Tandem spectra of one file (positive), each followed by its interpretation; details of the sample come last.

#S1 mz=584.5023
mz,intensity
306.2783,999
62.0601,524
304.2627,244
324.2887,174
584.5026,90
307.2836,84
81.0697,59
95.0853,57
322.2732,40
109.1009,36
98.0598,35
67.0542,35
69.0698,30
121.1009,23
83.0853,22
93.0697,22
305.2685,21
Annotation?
C38H66NO3+; most likely C38H65NO3 as [M+H]+. No structure assigned. Confidence 0.71. It comes off at 10.4 min.
Ranked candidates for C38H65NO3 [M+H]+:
CCC=CCC=CCC=CCCCCCCCC(=O)OCCNC(=O)CCCCCCCC=CCC=CCCCCC (in silico), p=0.10
CCC=CCC=CCC=CCCCCCCCC(=O)N(CCO)C(=O)CCCCCCCC=CCC=CCCCCC (in silico), p=0.05
something else, p=0.85
Assigned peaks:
584.5026 precursor
324.2887 C20H38NO2+
306.2783 C20H36NO+
304.2627 C20H34NO+
95.0853 C7H11+
81.0697 C6H9+
62.0601 C2H8NO+

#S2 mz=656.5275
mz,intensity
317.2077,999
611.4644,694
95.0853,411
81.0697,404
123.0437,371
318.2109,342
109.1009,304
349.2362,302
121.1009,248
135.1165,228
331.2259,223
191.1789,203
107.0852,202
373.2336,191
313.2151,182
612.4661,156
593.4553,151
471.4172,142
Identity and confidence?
Low-mass fragments fit 135.1165 C10H15+, 123.0437 C7H7O2+, 109.1009 C8H13+, 107.0852 C8H11+, 95.0853 C7H11+, 81.0697 C6H9+. It comes off at 10.4 min.

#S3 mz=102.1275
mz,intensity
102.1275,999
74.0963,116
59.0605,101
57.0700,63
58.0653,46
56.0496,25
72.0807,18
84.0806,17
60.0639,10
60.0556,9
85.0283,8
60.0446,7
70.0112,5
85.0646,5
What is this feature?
[M+H]+ of C6H15N; best candidate, uncertain: Triethylamine, CCN(CC)CC. Class: Organonitrogen compounds. Confidence 0.61. It comes off at 10.4 min.
Ranked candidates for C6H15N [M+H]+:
Triethylamine, CCN(CC)CC, p=0.61
N,N-dimethylbutylamine, CCCCN(C)C, p=0.04
hexylamine, CCCCCCN, p=0.03
something else, p=0.32
Assigned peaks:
102.1275 precursor
74.0963 C4H12N+ (C2H4 lost)
72.0807 C4H10N+ (C2H6 lost)
58.0653 C3H8N+ (C3H8 lost)
57.0700 C4H9+ (C2H7N lost)

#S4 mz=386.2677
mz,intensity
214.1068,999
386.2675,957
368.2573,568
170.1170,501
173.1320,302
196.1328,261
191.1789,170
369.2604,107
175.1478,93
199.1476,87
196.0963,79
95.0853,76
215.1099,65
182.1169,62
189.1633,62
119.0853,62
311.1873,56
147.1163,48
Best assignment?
C24H36NO3+; most likely C24H35NO3 as [M+H]+. No structure assigned. Confidence 0.92. It comes off at 10.2 min.
Assigned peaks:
386.2675 precursor
368.2573 C24H34NO2+ (H2O lost)
199.1476 C15H19+
196.1328 C11H18NO2+
196.0963 C10H14NO3+
191.1789 C14H23+
189.1633 C14H21+
182.1169 C10H16NO2+
175.1478 C13H19+
173.1320 C13H17+
170.1170 C9H16NO2+
147.1163 C11H15+
119.0853 C9H11+
95.0853 C7H11+

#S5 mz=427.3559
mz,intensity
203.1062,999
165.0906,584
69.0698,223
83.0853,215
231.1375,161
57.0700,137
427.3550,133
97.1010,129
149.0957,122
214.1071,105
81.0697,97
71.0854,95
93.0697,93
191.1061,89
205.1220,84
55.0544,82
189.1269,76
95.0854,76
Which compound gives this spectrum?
Best ion formula, uncertain: C29H47O2+. Another ion of the same compound would help confirm this. Confidence 0.66. It comes off at 10.5 min.
Assigned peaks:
427.3550 precursor
231.1375 C15H19O2+
205.1220 C13H17O2+
203.1062 C13H15O2+
191.1061 C12H15O2+
189.1269 C13H17O+
165.0906 C10H13O2+
149.0957 C10H13O+
97.1010 C7H13+
95.0854 C7H11+
93.0697 C7H9+
83.0853 C6H11+
81.0697 C6H9+
71.0854 C5H11+
69.0698 C5H9+
57.0700 C4H9+
55.0544 C4H7+

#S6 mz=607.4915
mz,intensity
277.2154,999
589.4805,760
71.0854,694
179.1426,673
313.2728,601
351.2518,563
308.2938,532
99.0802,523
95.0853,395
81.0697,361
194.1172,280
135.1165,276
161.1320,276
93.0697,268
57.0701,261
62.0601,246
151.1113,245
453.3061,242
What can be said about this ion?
Best ion formula, uncertain: C37H67O6+. It comes off at 10.3 min.
Assigned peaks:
589.4805 C37H65O5+ (H2O lost)
351.2518 C21H35O4+
313.2728 C19H37O3+
277.2154 C18H29O2+
179.1426 C12H19O+
161.1320 C12H17+
151.1113 C10H15O+
135.1165 C10H15+
99.0802 C6H11O+
95.0853 C7H11+
93.0697 C7H9+
81.0697 C6H9+
71.0854 C5H11+
57.0701 C4H9+

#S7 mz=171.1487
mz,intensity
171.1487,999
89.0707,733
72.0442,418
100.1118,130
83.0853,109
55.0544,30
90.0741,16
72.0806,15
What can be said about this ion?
C9H19N2O+; most likely C9H18N2O as [M+H]+. No structure assigned. Confidence 0.89. It comes off at 10.2 min.
Ranked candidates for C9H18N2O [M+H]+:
3-Cyclohexyl-1,1-dimethylurea, CN(C)C(=O)NC1CCCCC1, p=0.28
something else, p=0.72
Assigned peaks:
171.1487 precursor
100.1118 C6H14N+ (C3H5NO lost)
89.0707 C3H9N2O+ (C6H10 lost)
83.0853 C6H11+ (C3H8N2O lost)
72.0442 C3H6NO+ (C6H13N lost)
55.0544 C4H7+

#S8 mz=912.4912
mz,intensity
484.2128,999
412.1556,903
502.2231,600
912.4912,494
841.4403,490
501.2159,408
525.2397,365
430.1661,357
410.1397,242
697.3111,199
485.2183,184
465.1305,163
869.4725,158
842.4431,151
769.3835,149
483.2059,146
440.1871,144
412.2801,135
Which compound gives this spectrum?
Best ion formula, uncertain: C46H74NO17+. Another ion of the same compound would help confirm this. Confidence 0.62. It comes off at 10.2 min.
Assigned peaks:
912.4912 precursor
869.4725 C44H71NO16+•
841.4403 C42H67NO16+•
769.3835 C38H59NO15+•
697.3111 C30H51NO17+•
525.2397 C22H39NO13+•
501.2159 C20H37O14+
483.2059 C20H35O13+
465.1305 C29H21O6+
412.2801 C23H40O6+•
410.1397 C16H26O12+•

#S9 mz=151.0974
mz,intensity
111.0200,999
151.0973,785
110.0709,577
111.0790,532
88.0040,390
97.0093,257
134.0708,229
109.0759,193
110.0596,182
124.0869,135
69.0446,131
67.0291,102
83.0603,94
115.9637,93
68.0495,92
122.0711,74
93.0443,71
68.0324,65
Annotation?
Best ion formula, uncertain: C7H11N4+. Confidence 0.58. It comes off at 10.5 min.
Assigned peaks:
151.0973 precursor
134.0708 C7H8N3+ (NH3 lost)
124.0869 C6H10N3+ (HCN lost)
122.0711 C6H8N3+ (CH3N lost)
110.0709 C5H8N3+ (C2H3N lost)
109.0759 C6H9N2+ (CH2N2 lost)
93.0443 C5H5N2+ (C2H6N2 lost)
83.0603 C4H7N2+ (C3H4N2 lost)
69.0446 C3H5N2+ (C4H6N2 lost)
68.0495 C4H6N+ (C3H5N3 lost)
67.0291 C3H3N2+ (C4H8N2 lost)

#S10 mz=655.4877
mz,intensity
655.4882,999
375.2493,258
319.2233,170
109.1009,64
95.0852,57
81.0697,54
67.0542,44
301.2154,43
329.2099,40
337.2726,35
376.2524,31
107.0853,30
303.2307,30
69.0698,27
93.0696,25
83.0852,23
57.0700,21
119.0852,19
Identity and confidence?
Best ion formula, uncertain: C39H68NaO6+. It comes off at 10.3 min.
Assigned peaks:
655.4882 precursor
375.2493 C21H36NaO4+
337.2726 C21H37O3+
329.2099 C21H29O3+
319.2233 C18H32NaO3+
303.2307 C20H31O2+
301.2154 C20H29O2+
119.0852 C9H11+
109.1009 C8H13+
107.0853 C8H11+
95.0852 C7H11+
93.0696 C7H9+
83.0852 C6H11+
81.0697 C6H9+
69.0698 C5H9+
67.0542 C5H7+
57.0700 C4H9+

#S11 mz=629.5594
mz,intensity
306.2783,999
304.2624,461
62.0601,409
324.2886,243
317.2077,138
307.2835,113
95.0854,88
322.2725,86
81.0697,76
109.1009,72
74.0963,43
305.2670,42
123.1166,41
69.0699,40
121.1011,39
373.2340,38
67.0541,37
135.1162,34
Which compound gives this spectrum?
Ranked ion formulas (unconfirmed): C40H73N2O3+ 0.88. If C40H73N2O3+: assigned ions: 324.2886 C20H38NO2+, 322.2725 C20H36NO2+, 306.2783 C20H36NO+, 304.2624 C20H34NO+, 123.1166 C9H15+, 109.1009 C8H13+, 95.0854 C7H11+, 81.0697 C6H9+, 74.0963 C4H12N+, 69.0699 C5H9+, 62.0601 C2H8NO+. It comes off at 10.5 min.

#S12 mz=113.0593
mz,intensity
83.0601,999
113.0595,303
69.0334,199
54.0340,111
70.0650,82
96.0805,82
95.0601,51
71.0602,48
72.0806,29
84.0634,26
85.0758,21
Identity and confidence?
Ion formula C6H9O2+; adduct and structure open. Possibly formed in the source. Some main peaks are unassigned, so the spectrum may be mixed. It comes off at 10.4 min.

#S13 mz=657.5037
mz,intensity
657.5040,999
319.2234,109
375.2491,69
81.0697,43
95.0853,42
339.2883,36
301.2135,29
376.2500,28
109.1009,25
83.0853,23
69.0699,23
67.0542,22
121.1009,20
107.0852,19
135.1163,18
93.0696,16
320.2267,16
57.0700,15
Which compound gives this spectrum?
Best ion formula, uncertain: C39H70NaO6+. It comes off at 10.2 min.
Assigned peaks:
657.5040 precursor
375.2491 C21H36NaO4+
339.2883 C21H39O3+
319.2234 C18H32NaO3+
301.2135 C18H30NaO2+
135.1163 C10H15+
109.1009 C8H13+
107.0852 C8H11+
95.0853 C7H11+
93.0696 C7H9+
83.0853 C6H11+
81.0697 C6H9+
69.0699 C5H9+
67.0542 C5H7+
57.0700 C4H9+

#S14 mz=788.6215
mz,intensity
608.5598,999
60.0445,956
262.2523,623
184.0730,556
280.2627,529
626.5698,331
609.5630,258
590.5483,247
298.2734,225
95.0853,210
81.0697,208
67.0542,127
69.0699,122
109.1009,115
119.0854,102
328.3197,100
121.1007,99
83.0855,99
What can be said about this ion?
Losses from the precursor: C6H10O5 to 626.5698, C6H12O6 to 608.5598. Low-mass fragments fit 119.0854 C9H11+, 109.1009 C8H13+, 95.0853 C7H11+, 83.0855 C6H11+, 81.0697 C6H9+, 69.0699 C5H9+, 67.0542 C5H7+, 60.0445 C2H6NO+. It comes off at 10.3 min.

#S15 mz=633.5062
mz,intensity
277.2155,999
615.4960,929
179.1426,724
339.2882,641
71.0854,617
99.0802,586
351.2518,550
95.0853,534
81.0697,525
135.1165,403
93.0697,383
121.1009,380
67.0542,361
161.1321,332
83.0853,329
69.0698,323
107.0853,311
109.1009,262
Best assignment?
Best ion formula, uncertain: C39H69O6+. It comes off at 10.3 min.
Assigned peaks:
615.4960 C39H67O5+ (H2O lost)
351.2518 C21H35O4+
339.2882 C21H39O3+
277.2155 C18H29O2+
179.1426 C12H19O+
161.1321 C12H17+
135.1165 C10H15+
109.1009 C8H13+
107.0853 C8H11+
99.0802 C6H11O+
95.0853 C7H11+
93.0697 C7H9+
83.0853 C6H11+
81.0697 C6H9+
71.0854 C5H11+
69.0698 C5H9+
67.0542 C5H7+

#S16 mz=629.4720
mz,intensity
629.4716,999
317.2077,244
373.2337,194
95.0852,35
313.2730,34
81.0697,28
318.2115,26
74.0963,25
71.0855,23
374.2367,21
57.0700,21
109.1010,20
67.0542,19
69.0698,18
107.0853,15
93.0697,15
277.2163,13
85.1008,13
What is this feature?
Best ion formula, uncertain: C37H66NaO6+. It comes off at 10.3 min.
Assigned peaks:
629.4716 precursor
373.2337 C21H34NaO4+
317.2077 C18H30NaO3+
313.2730 C19H37O3+
277.2163 C18H29O2+
109.1010 C8H13+
107.0853 C8H11+
95.0852 C7H11+
93.0697 C7H9+
85.1008 C6H13+
81.0697 C6H9+
71.0855 C5H11+
69.0698 C5H9+
67.0542 C5H7+
57.0700 C4H9+

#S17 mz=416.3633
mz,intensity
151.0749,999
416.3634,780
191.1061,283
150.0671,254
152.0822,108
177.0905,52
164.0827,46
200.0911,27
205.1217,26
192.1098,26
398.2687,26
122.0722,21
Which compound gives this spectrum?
Ranked ion formulas (unconfirmed): C24H51NO2P+ 0.09. It comes off at 10.3 min.

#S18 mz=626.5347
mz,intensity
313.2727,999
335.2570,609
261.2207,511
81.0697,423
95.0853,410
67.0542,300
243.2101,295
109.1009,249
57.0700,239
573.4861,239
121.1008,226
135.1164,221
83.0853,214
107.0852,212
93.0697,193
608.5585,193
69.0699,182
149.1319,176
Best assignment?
Best ion formula, uncertain: C37H72NO6+. It comes off at 10.2 min.
Assigned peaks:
573.4861 C37H65O4+ (2 H2O + NH3 lost)
335.2570 C21H35O3+
313.2727 C19H37O3+
261.2207 C18H29O+
243.2101 C18H27+
149.1319 C11H17+
135.1164 C10H15+
109.1009 C8H13+
107.0852 C8H11+
95.0853 C7H11+
93.0697 C7H9+
83.0853 C6H11+
81.0697 C6H9+
69.0699 C5H9+
67.0542 C5H7+
57.0700 C4H9+

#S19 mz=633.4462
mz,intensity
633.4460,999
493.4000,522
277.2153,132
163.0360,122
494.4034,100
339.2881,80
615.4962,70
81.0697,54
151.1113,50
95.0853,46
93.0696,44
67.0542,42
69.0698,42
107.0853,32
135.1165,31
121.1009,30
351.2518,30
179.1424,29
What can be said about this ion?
C39H62NaO5+; most likely C39H62O5 as [M+Na]+. No structure assigned. This scan alone may not settle the call. Confidence 0.71. It comes off at 10.4 min.
Assigned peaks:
633.4460 precursor
493.4000 C32H54NaO2+
351.2518 C21H35O4+
339.2881 C21H39O3+
277.2153 C18H29O2+
179.1424 C12H19O+
163.0360 C7H8NaO3+
151.1113 C10H15O+
135.1165 C10H15+
107.0853 C8H11+
95.0853 C7H11+
93.0696 C7H9+
81.0697 C6H9+
69.0698 C5H9+
67.0542 C5H7+

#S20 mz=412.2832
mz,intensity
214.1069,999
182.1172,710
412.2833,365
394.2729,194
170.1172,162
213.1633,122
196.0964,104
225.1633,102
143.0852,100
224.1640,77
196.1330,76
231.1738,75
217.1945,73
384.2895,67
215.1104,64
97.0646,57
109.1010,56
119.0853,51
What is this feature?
Ion formula C26H38NO3+; adduct and structure open. Class: Prenol lipids. Confidence 0.99. It comes off at 10.5 min.
Assigned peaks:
412.2833 precursor
394.2729 C26H36NO2+ (H2O lost)
384.2895 C25H38NO2+ (CO lost)
231.1738 C16H23O+
225.1633 C17H21+
224.1640 C13H22NO2+
217.1945 C16H25+
213.1633 C16H21+
196.1330 C11H18NO2+
196.0964 C10H14NO3+
182.1172 C10H16NO2+
170.1172 C9H16NO2+
143.0852 C11H11+
119.0853 C9H11+
109.1010 C8H13+
97.0646 C6H9O+

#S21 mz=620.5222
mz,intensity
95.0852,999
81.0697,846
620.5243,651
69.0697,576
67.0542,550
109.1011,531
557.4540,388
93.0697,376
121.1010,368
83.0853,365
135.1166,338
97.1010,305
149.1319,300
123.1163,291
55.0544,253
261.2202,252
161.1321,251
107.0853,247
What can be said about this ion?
Best ion formula, uncertain: C38H70NO5+. Confidence 0.78. It comes off at 10.4 min.
Assigned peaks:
620.5243 precursor
557.4540 C36H61O4+ (C2H9NO lost)
261.2202 C18H29O+
161.1321 C12H17+
149.1319 C11H17+
135.1166 C10H15+
123.1163 C9H15+
109.1011 C8H13+
107.0853 C8H11+
97.1010 C7H13+
95.0852 C7H11+
93.0697 C7H9+
83.0853 C6H11+
81.0697 C6H9+
69.0697 C5H9+
67.0542 C5H7+
55.0544 C4H7+

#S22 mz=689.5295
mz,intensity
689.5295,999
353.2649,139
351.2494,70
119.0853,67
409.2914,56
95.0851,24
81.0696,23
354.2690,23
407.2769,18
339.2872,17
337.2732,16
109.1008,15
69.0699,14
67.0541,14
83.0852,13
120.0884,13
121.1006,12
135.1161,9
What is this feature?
C40H74NaO7+; most likely C40H74O7 as [M+Na]+. No structure assigned. Confidence 0.77. It comes off at 10.4 min.
Assigned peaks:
689.5295 precursor
409.2914 C22H42NaO5+
353.2649 C19H38NaO4+
351.2494 C19H36NaO4+
337.2732 C21H37O3+
135.1161 C10H15+
119.0853 C9H11+
109.1008 C8H13+
95.0851 C7H11+
83.0852 C6H11+
81.0696 C6H9+
69.0699 C5H9+
67.0541 C5H7+

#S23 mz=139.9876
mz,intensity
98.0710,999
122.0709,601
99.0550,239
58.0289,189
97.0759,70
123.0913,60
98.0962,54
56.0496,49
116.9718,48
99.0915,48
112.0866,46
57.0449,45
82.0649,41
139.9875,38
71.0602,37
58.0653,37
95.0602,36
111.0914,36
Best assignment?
Unknown. It comes off at 10.5 min.

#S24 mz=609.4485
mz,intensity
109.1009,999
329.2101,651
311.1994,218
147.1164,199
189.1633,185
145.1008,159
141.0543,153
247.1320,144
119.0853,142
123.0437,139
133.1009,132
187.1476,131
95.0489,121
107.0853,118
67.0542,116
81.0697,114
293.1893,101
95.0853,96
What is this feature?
C39H61O5+; most likely C39H60O5 as [M+H]+. No structure assigned. This scan alone may not settle the call. Confidence 0.75. It comes off at 10.2 min.
Assigned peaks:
329.2101 C21H29O3+
311.1994 C21H27O2+
293.1893 C21H25O+
247.1320 C15H19O3+
189.1633 C14H21+
187.1476 C14H19+
147.1164 C11H15+
145.1008 C11H13+
141.0543 C7H9O3+
133.1009 C10H13+
123.0437 C7H7O2+
119.0853 C9H11+
109.1009 C8H13+
107.0853 C8H11+
95.0853 C7H11+
95.0489 C6H7O+
81.0697 C6H9+
67.0542 C5H7+

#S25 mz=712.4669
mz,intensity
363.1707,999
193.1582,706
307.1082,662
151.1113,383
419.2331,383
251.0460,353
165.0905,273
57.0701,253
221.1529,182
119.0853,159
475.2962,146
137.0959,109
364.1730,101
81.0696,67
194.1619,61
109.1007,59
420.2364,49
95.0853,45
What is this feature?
Low-mass fragments fit 151.1113 C10H15O+, 137.0959 C9H13O+, 119.0853 C9H11+, 109.1007 C8H13+, 81.0696 C6H9+, 57.0701 C4H9+. It comes off at 10.3 min.

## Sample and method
Organism: Alternaria
Mass spectrometer: Q Exactive
Time: 3 weeks
Extract: ethyl acetate
Material: fungal culture extract
Method: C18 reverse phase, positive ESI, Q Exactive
Study: Chemical and Genetic Fungal Diversity
